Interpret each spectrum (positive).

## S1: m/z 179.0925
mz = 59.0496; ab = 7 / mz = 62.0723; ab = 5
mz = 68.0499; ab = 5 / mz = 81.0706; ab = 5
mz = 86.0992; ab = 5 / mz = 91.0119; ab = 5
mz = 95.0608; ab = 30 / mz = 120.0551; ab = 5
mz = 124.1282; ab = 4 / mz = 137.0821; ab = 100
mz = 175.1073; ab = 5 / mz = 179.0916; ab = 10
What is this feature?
Likely formula C8H10N4O ([M+H]+, ion C8H11N4O+). Observed at 30 s.
Fragment ions: 59.0496 = C3H7O+ (loss of C5H4N4); 68.0499 = C4H6N+ (loss of C4H5N3O); 81.0706 = C6H9+ (loss of C2H2N4O); 95.0608 = C5H7N2+ (loss of C3H4N2O); 120.0551 = C6H6N3+ (loss of C2H5NO); 137.0821 = C6H9N4+ (loss of C2H2O); 179.0916 = C8H11N4O+ (precursor)

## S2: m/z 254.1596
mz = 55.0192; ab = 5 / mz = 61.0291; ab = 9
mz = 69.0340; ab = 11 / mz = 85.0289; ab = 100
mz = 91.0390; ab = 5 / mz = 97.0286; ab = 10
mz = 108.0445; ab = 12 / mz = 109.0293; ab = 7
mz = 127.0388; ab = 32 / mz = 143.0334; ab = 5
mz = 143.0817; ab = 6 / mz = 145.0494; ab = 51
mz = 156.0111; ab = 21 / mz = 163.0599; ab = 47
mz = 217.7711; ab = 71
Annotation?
By mass alone: 143.0817 C6H11N2O2+, 91.0390 C3H7O3+, 69.0340 C4H5O+. Observed at 105 s.

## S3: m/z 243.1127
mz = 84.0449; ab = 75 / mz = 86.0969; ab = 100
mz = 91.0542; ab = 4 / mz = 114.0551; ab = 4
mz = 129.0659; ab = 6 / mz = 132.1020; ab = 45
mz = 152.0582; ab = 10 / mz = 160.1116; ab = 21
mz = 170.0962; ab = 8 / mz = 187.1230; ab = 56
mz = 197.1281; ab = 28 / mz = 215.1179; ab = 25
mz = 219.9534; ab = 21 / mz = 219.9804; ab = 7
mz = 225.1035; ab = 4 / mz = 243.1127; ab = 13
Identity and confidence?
Ion formula C14H15N2O2+; adduct and structure open. A better scan would help confirm this. Observed at 124 s.

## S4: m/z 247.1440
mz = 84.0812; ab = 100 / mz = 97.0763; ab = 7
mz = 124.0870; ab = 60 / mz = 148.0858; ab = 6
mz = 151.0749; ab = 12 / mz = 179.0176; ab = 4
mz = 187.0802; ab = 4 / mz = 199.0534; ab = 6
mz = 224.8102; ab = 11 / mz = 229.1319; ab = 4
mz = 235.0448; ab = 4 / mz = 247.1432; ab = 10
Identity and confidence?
By mass alone: 124.0870 C6H10N3+, 97.0763 C5H9N2+, 84.0812 C5H10N+. Observed at 126 s.

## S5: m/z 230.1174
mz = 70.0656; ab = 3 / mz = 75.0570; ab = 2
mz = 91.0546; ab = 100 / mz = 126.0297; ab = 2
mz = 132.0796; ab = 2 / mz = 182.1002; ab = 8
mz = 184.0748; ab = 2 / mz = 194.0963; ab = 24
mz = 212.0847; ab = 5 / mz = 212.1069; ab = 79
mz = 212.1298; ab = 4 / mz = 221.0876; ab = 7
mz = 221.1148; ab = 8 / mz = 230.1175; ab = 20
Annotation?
Likely formula C14H15NO2 ([M+H]+, ion C14H16NO2+). Observed at 143 s.
Fragment ions: 91.0546 = C7H7+ (loss of C7H9NO2); 194.0963 = C14H12N+ (loss of 2 H2O); 212.1069 = C14H14NO+ (loss of H2O); 230.1175 = C14H16NO2+ (precursor)

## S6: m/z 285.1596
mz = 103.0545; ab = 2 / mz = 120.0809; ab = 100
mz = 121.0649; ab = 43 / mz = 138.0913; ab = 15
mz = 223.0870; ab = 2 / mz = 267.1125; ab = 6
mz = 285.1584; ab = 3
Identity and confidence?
[M+H]+ of C17H20N2O2; best candidate, uncertain: 2-amino-N-[2-(4-hydroxyphenyl)ethyl]-3-phenylpropanamide, NC(Cc1ccccc1)C(=O)NCCc1ccc(O)cc1. Likely class: Carboxylic acids and derivatives. Observed at 151 s.
Possible structures for C17H20N2O2 [M+H]+ (probability): 63% 2-amino-N-[2-(4-hydroxyphenyl)ethyl]-3-phenylpropanamide, NC(Cc1ccccc1)C(=O)NCCc1ccc(O)cc1; 37% none of these
Fragment ions: 120.0809 = C8H10N+ (loss of C9H11NO2); 121.0649 = C8H9O+ (loss of C9H12N2O); 138.0913 = C8H12NO+ (loss of C9H9NO); 285.1584 = C17H21N2O2+ (precursor)

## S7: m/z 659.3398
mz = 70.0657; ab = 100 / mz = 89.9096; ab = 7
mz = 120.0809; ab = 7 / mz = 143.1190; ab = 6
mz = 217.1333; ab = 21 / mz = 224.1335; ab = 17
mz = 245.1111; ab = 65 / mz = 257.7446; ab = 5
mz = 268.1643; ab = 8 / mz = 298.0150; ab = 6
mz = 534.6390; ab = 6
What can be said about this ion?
[M+H]+ of C32H46N6O9; probably CC(NC(=O)C(N)C(C)C)C(=O)N1CCCC1C(=O)NC(Cc1ccccc1)C(=O)N1CCCC1C(=O)NC(CCC(=O)O)C(=O)O or a near isomer. Likely class: Carboxylic acids and derivatives. Observed at 151 s.
Possible structures for C32H46N6O9 [M+H]+ (probability): 72% CC(NC(=O)C(N)C(C)C)C(=O)N1CCCC1C(=O)NC(Cc1ccccc1)C(=O)N1CCCC1C(=O)NC(CCC(=O)O)C(=O)O; 28% none of these
Fragment ions: 70.0657 = C4H8N+; 120.0809 = C8H10N+; 217.1333 = C13H17N2O+; 245.1111 = C8H15N5O4+•

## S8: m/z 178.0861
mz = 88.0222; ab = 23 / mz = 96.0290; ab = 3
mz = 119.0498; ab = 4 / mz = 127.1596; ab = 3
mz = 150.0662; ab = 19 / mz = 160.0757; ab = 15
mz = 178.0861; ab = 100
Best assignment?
Ion formula C10H12NO2+; adduct and structure open. Observed at 160 s.

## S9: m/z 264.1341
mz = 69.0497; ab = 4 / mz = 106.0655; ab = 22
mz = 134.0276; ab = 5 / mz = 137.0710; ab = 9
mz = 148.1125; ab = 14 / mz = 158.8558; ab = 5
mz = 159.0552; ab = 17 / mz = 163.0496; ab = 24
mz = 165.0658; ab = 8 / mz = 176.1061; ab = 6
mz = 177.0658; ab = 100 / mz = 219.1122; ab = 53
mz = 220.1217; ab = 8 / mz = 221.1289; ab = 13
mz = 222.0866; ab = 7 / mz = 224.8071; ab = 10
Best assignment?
Tentative composition C13H18N3O3+. Observed at 168 s.
Fragment ions: 106.0655 = C7H8N+ (loss of C6H10N2O3); 137.0710 = C7H9N2O+ (loss of C6H9NO2); 148.1125 = C10H14N+ (loss of C3H4N2O3); 159.0552 = C9H7N2O+ (loss of C4H11NO2); 163.0496 = C8H7N2O2+ (loss of C5H11NO); 165.0658 = C8H9N2O2+ (loss of C5H9NO); 176.1061 = C11H14NO+ (loss of C2H4N2O2); 177.0658 = C9H9N2O2+ (loss of C4H9NO); 219.1122 = C12H15N2O2+ (loss of CH3NO); 221.1289 = C12H17N2O2+ (loss of HNCO); 222.0866 = C10H12N3O3+ (loss of C3H6)

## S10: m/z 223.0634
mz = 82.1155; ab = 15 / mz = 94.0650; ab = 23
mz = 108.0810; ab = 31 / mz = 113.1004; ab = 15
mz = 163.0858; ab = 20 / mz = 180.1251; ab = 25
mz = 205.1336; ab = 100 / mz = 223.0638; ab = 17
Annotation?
By mass alone: 108.0810 C7H10N+, 94.0650 C6H8N+. Observed at 169 s.

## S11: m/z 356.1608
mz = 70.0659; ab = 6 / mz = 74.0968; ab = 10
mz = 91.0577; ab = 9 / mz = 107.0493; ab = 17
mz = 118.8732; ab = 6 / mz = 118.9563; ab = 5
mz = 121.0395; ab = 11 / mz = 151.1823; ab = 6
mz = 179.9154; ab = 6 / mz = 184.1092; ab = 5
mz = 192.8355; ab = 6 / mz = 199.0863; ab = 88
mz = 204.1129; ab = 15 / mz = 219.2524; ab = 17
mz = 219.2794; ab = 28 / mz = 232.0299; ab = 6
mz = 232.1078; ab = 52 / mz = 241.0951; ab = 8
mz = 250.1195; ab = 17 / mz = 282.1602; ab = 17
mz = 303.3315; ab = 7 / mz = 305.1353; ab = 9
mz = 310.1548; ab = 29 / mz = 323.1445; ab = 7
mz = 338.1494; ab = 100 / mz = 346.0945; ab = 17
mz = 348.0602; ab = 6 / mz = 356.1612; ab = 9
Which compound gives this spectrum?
Likely formula C19H21N3O4 ([M+H]+, ion C19H22N3O4+). Observed at 175 s.
Fragment ions: 70.0659 = C4H8N+; 74.0968 = C4H12N+; 107.0493 = C7H7O+; 121.0395 = C6H5N2O+; 199.0863 = C12H11N2O+ (loss of C7H11NO3); 204.1129 = C11H14N3O+ (loss of C8H8O3); 232.1078 = C12H14N3O2+ (loss of C7H8O2); 250.1195 = C12H16N3O3+ (loss of C7H6O); 282.1602 = C17H20N3O+ (loss of C2H2O3); 310.1548 = C18H20N3O2+ (loss of CH2O2); 338.1494 = C19H20N3O3+ (loss of H2O); 356.1612 = C19H22N3O4+ (precursor)

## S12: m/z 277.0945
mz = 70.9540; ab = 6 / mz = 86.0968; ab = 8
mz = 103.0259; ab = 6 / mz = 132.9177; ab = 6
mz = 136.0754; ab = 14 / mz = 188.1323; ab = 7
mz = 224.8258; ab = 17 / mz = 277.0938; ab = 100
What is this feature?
Tentative composition C15H14N2NaO2+. This ion alone may not settle the call. Observed at 181 s.

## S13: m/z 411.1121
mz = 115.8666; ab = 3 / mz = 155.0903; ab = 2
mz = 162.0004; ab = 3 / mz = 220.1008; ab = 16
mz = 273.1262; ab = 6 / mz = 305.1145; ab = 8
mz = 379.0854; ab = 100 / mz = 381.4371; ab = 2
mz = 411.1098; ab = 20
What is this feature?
Precursor loses CH4O to 379.0854. Tentative formulas, best first: C20H19N4O4S+ (score 0.10, explains 64%). Observed at 185 s.

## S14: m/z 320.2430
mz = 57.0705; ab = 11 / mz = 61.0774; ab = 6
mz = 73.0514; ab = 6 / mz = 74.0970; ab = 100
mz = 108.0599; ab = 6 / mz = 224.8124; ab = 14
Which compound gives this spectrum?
Tentative composition C16H34NO5+. A better scan would help confirm this. Observed at 197 s.
Fragment ions: 57.0705 = C4H9+; 74.0970 = C4H12N+

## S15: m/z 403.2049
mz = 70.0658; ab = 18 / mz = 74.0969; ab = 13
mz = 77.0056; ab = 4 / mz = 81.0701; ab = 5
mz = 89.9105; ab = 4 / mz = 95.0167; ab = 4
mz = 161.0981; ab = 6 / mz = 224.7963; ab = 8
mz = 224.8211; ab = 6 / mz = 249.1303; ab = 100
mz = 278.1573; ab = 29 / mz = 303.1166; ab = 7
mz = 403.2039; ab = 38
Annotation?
Tentative formulas, best first: C22H31N2O3S+ (score 0.79, explains 67%). Top candidate: [M+H]+ of C22H30N2O3S. Under C22H31N2O3S+: fragments: 303.1166 C16H19N2O2S+, 278.1573 C16H24NOS+, 249.1303 C15H21OS+, 95.0167 C2H7O2S+, 81.0701 C6H9+, 74.0969 C4H12N+, 70.0658 C4H8N+. Observed at 270 s.

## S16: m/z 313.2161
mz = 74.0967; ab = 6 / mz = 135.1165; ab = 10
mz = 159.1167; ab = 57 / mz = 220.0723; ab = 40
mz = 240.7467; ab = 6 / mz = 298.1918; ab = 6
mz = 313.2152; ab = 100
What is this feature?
Tentative composition C21H29O2+. Observed at 311 s.
Fragment ions: 135.1165 = C10H15+ (loss of C11H14O2); 159.1167 = C12H15+ (loss of C9H14O2); 313.2152 = C21H29O2+ (precursor)

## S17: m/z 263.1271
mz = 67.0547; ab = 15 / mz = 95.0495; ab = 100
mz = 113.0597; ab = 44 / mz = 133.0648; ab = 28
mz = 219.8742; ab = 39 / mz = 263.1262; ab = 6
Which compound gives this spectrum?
Tentative composition C15H19O4+. Observed at 324 s.
Fragment ions: 67.0547 = C5H7+ (loss of C10H12O4); 95.0495 = C6H7O+ (loss of C9H12O3); 113.0597 = C6H9O2+ (loss of C9H10O2); 133.0648 = C9H9O+ (loss of C6H10O3); 263.1262 = C15H19O4+ (precursor)

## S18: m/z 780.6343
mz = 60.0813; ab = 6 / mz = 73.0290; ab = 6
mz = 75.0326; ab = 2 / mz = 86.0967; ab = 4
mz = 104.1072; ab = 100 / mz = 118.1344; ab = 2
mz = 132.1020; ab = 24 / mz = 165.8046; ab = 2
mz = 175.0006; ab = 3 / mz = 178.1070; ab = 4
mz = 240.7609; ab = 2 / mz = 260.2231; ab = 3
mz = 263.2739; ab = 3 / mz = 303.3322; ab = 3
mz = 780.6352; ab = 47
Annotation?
Likely formula C46H86NO8 ([M]+, ion C46H86NO8+). Observed at 357 s.
Fragment ions: 60.0813 = C3H10N+; 73.0290 = C3H5O2+; 86.0967 = C5H12N+; 104.1072 = C5H14NO+; 132.1020 = C6H14NO2+; 178.1070 = C7H16NO4+; 780.6352 = C46H86NO8+ (precursor)

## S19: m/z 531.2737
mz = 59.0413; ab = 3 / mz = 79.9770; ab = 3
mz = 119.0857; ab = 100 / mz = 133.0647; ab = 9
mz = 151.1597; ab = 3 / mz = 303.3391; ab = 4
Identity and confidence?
By mass alone: 119.0857 C9H11+. Tentative formulas, best first: C33H39O6+ (score 0.43, explains 64%). Observed at 369 s.

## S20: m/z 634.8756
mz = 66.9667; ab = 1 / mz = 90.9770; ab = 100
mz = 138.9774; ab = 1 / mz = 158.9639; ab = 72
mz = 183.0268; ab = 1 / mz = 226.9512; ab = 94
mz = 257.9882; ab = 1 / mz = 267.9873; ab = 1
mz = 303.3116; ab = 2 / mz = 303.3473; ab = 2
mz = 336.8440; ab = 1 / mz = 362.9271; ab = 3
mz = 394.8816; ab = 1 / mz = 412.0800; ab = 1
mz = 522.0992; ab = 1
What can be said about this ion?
Reads as inorganic or metal-containing ion. Observed at 457 s.

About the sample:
Species: Escherichia coli
Mass spectrometer: Q Exactive HF
Study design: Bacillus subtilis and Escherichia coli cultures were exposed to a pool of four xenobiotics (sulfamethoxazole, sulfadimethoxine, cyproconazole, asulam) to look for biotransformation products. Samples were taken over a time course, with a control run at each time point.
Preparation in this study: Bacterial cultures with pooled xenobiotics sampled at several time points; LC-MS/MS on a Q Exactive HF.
Sample: time: time point 1; method: Q Exactive HF
Data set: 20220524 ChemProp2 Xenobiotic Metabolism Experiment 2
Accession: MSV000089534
